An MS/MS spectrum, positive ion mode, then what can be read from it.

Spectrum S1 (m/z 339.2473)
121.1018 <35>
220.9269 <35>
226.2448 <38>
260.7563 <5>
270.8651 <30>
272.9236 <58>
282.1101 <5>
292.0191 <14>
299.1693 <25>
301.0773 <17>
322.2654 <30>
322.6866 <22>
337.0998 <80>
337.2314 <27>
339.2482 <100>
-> Ion formula probably C18H36NaO4+. This ion alone may not settle the call. Some main peaks are unassigned, so the spectrum may be mixed. tR 5.8 min.

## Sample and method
Species: Homo sapiens
Mass spectrometer: maXis
Sample: material: skin swab, Foot; treatment: personal products resumed; time: week 8.5; clinical group: healthy; method: C18 positive ESI, maXis Q-TOF
Study: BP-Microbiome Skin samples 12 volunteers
